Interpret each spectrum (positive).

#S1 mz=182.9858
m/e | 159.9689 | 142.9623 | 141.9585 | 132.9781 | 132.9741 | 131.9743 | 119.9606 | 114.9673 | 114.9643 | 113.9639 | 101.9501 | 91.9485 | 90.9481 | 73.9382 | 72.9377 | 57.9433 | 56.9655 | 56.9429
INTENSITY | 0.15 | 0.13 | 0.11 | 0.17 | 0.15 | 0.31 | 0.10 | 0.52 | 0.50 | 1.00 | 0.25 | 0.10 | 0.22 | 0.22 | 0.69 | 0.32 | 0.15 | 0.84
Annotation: Reads as inorganic or metal-containing ion. Estimated probability 0.80. Eluted at 208 s.

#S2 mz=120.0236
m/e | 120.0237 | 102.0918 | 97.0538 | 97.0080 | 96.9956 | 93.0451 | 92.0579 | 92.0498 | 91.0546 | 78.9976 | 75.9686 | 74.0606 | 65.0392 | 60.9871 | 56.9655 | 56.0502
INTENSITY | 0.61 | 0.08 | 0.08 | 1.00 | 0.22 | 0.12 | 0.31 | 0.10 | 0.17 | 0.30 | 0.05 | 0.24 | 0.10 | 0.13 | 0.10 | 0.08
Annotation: Small ions: 56.0502 C3H6N+. Eluted at 202 s.

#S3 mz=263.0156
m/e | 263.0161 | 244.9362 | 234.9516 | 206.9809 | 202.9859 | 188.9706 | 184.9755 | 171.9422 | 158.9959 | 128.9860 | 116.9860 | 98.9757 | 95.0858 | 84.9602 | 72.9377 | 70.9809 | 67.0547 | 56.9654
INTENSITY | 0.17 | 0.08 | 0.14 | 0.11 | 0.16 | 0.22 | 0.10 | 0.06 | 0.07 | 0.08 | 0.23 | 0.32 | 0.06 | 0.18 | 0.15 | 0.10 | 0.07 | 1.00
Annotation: Reads as inorganic or metal-containing ion. Estimated probability 0.80. Eluted at 187 s.

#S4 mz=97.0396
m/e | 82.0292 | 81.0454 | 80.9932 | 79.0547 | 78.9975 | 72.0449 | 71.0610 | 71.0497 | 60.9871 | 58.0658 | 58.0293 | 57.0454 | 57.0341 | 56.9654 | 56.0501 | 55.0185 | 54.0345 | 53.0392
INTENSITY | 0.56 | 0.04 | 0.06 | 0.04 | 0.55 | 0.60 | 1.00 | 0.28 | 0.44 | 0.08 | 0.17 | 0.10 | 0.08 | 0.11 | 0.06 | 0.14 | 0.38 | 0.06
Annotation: Best ion formula, uncertain: C4H5N2O+. Much of the strong signal is not assigned to this ion. Eluted at 214 s.

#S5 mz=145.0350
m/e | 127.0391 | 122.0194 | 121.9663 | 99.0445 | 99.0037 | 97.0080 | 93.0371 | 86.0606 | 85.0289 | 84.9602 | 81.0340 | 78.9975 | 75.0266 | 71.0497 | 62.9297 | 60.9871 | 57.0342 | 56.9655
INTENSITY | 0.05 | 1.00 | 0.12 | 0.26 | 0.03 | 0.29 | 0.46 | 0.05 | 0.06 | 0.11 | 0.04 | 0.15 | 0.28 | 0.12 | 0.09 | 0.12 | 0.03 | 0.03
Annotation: Unassigned. Eluted at 204 s.

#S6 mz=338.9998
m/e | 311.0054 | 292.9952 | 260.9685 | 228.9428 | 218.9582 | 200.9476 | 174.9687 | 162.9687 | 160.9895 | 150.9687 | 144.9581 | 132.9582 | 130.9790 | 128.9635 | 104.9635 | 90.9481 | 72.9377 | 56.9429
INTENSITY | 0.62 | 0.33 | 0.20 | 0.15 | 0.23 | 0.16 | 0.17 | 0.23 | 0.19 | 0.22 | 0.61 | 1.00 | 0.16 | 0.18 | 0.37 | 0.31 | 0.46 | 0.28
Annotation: Reads as inorganic or metal-containing ion. Estimated probability 0.80. Eluted at 192 s.

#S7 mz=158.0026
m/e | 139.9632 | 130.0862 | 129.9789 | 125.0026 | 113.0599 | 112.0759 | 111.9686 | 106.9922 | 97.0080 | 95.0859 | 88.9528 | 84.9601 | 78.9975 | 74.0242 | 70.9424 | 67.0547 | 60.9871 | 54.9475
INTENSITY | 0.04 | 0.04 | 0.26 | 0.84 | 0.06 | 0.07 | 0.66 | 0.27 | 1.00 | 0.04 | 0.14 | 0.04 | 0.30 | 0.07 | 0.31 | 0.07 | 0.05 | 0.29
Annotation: No confident match or formula. Eluted at 208 s.

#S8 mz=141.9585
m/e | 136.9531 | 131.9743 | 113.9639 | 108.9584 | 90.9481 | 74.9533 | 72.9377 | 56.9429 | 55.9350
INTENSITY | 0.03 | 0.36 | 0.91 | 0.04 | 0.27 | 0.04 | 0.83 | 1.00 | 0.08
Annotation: Reads as inorganic or metal-containing ion. Estimated probability 0.80. Eluted at 194 s.

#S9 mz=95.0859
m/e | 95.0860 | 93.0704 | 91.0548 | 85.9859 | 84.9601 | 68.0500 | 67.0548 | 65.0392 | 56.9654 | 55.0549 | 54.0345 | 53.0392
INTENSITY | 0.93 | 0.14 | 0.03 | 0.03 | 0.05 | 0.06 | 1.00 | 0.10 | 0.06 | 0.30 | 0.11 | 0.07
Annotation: Losses from the precursor: C2H4 to 67.0548. Small ions: 93.0704 C7H9+, 67.0548 C5H7+, 65.0392 C5H5+, 55.0549 C4H7+, 53.0392 C4H5+. Eluted at 193 s.

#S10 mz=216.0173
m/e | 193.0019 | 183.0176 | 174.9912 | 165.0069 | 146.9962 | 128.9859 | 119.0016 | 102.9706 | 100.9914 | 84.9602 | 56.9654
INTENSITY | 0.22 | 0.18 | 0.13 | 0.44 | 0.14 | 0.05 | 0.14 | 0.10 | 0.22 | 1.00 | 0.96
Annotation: Likely calcium adduct ion: CaC6H10NO5+. Estimated probability 0.93. Eluted at 195 s.

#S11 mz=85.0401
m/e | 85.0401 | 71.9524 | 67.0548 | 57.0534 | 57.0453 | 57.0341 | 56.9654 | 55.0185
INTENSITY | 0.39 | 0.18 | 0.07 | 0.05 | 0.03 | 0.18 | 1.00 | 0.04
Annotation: Small ions: 57.0341 C3H5O+. Eluted at 192 s.

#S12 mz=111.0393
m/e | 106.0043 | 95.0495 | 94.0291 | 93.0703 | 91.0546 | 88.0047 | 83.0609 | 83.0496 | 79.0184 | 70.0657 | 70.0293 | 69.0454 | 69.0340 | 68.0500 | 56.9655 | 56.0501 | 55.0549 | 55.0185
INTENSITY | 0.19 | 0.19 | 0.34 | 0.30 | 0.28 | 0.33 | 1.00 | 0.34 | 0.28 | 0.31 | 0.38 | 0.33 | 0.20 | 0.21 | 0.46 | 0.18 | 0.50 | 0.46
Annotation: No confident match or formula. Eluted at 212 s.

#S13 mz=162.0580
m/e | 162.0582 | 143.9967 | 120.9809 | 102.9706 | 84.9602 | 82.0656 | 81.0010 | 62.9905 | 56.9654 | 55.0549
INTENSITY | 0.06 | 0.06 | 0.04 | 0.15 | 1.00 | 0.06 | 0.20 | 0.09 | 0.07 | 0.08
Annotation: Best ion formula, uncertain: C6H12NO2S+. Much of the strong signal is not assigned to this ion. Eluted at 208 s.

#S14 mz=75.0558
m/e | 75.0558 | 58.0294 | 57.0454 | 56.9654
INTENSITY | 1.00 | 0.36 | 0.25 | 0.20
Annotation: Best ion formula, uncertain: C2H7N2O+. Estimated probability 0.83. Eluted at 207 s.
Chance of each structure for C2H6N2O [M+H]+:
  Acethydrazide, CC(=O)NN 11%
  1-hydroxyaziridin-2-amine, NC1CN1O 11%
  Methylurea, CNC(N)=O 6%
  3-aminoaziridin-2-ol, NC1NC1O 6%
  other 66%
Peak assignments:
  75.0558 = C2H7N2O+ (precursor)
  58.0294 = C2H4NO+ (loss of NH3)
  57.0454 = C2H5N2+ (loss of H2O)

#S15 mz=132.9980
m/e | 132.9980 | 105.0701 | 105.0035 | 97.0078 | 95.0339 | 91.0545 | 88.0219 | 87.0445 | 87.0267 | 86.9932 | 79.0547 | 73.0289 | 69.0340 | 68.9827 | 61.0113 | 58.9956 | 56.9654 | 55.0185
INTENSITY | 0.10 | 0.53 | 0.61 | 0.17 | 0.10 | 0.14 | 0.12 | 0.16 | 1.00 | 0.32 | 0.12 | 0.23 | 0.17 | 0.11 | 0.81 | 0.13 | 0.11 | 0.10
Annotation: Losses from the precursor: CO to 105.0035, CH2O2 to 86.9932, CH2O2 + H2O to 68.9827. Eluted at 192 s.

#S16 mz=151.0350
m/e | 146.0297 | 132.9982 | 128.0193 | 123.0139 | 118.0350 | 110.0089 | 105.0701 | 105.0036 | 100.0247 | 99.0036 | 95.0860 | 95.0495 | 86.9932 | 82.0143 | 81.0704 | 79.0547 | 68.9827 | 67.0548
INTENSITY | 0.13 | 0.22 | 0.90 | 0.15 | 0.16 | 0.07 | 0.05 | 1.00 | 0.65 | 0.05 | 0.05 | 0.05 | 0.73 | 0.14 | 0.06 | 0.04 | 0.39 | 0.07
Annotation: Likely magnesium adduct ion: MgC5H7N2O2+. Estimated probability 0.59. Eluted at 190 s.

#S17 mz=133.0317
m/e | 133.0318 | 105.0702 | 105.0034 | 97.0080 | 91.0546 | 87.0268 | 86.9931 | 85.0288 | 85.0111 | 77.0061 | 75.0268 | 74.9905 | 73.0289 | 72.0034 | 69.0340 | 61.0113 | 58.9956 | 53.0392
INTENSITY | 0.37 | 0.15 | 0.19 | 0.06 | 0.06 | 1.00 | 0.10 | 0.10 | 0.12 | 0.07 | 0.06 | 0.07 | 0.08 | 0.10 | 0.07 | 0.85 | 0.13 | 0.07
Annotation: Best ion formula, uncertain: C5H9O2S+. Estimated probability 0.76. Eluted at 194 s.
Peak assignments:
  133.0318 = C5H9O2S+ (precursor)
  87.0268 = C4H7S+ (loss of CH2O2)
  85.0288 = C4H5O2+ (loss of CH4S)
  85.0111 = C4H5S+ (loss of CH4O2)
  77.0061 = C2H5OS+ (loss of C3H4O)
  75.0268 = C3H7S+ (loss of C2H2O2)
  74.9905 = C2H3OS+ (loss of C3H6O)
  73.0289 = C3H5O2+ (loss of C2H4S)
  69.0340 = C4H5O+ (loss of CH4OS)
  61.0113 = C2H5S+ (loss of C3H4O2)
  58.9956 = C2H3S+ (loss of C3H6O2)
  53.0392 = C4H5+ (loss of CH4O2S)

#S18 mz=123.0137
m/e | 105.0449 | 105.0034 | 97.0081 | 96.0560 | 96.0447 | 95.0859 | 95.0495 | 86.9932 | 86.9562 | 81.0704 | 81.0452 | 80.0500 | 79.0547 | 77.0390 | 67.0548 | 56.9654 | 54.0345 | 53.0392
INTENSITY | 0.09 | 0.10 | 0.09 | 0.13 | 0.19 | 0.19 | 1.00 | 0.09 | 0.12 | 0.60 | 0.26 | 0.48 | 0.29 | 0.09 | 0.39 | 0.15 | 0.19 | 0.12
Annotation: Small ions: 77.0390 C6H5+. Eluted at 202 s.

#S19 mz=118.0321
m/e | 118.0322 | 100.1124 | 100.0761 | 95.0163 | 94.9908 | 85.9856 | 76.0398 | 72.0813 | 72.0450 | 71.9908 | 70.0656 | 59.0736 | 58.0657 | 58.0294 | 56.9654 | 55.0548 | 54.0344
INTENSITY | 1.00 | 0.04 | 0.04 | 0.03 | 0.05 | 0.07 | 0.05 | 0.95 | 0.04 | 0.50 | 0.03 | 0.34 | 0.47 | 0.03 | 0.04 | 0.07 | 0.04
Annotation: Losses from the precursor: C2H6O to 71.9908. Small ions: 58.0657 C3H8N+, 55.0548 C4H7+. Eluted at 208 s.

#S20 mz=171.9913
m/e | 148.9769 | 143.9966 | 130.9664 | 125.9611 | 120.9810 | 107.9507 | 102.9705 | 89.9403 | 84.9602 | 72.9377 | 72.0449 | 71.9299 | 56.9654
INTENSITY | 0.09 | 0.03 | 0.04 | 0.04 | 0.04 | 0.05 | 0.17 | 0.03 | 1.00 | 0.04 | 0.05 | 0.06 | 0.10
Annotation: Reads as inorganic or metal-containing ion. Estimated probability 0.80. Eluted at 204 s.

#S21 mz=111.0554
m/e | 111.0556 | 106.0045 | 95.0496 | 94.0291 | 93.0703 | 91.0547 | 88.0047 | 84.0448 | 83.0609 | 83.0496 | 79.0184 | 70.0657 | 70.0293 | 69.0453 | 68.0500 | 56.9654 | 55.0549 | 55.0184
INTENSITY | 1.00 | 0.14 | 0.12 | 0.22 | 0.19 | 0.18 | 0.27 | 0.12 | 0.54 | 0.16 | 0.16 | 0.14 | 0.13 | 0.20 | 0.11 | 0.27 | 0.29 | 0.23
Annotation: C5H7N2O+; most likely C5H6N2O as [M+H]+. No structure assigned. Estimated probability 0.83. Eluted at 205 s.
Peak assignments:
  111.0556 = C5H7N2O+ (precursor)
  94.0291 = C5H4NO+ (loss of NH3)
  84.0448 = C4H6NO+ (loss of HCN)
  83.0609 = C4H7N2+ (loss of CO)
  70.0293 = C3H4NO+ (loss of C2H3N)
  69.0453 = C3H5N2+ (loss of C2H2O)
  68.0500 = C4H6N+ (loss of HNCO)
  55.0549 = C4H7+ (loss of CN2O)
  55.0184 = C3H3O+ (loss of C2H4N2)

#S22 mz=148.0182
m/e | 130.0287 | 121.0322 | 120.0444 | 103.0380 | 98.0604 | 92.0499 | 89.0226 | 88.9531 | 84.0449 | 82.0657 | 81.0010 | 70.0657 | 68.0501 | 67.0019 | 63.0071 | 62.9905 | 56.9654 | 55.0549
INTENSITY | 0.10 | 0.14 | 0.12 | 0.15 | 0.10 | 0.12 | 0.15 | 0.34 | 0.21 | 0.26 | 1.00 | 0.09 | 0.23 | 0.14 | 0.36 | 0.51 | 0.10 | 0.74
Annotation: Small ions: 84.0449 C4H6NO+, 68.0501 C4H6N+, 55.0549 C4H7+. Possible markers: 84.0449 (glutamate or glutamine fragment). Eluted at 191 s.

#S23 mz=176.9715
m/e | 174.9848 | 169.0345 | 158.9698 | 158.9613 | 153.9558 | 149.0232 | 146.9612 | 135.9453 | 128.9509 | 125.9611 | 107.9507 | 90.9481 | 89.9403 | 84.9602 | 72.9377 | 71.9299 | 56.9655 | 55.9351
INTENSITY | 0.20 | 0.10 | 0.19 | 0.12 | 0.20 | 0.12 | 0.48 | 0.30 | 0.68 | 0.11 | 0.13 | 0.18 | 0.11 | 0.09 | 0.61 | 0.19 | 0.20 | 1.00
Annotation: Reads as inorganic or metal-containing ion. Estimated probability 0.80. Eluted at 211 s.

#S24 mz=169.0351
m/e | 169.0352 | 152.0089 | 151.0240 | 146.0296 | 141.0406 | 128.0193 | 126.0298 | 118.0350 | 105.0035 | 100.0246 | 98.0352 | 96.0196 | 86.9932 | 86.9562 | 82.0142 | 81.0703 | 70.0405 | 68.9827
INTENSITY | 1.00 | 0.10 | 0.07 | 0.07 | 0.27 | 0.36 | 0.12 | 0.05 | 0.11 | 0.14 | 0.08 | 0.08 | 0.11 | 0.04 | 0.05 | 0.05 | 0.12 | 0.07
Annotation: Composition C5H5N4O3+; not identified further. Eluted at 221 s.

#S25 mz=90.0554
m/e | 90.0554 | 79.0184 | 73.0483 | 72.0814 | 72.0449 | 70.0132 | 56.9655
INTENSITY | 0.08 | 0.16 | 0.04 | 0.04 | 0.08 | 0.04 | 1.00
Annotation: Best ion formula, uncertain: C3H8NO2+. Much of the strong signal is not assigned to this ion. Eluted at 200 s.

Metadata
Species: Arabidopsis thaliana
Mass spectrometer: Q Exactive
Sample metadata: setting: far-red enriched light; treatment: wounding; material: leaves; time: 0 h after wounding; extract: methanol-water (1:1); genotype: sulfotransferase 2a mutant; method: C18 reverse phase, positive ESI, Q Exactive
Dataset: Athaliana WT mutant 0-6h positive mode
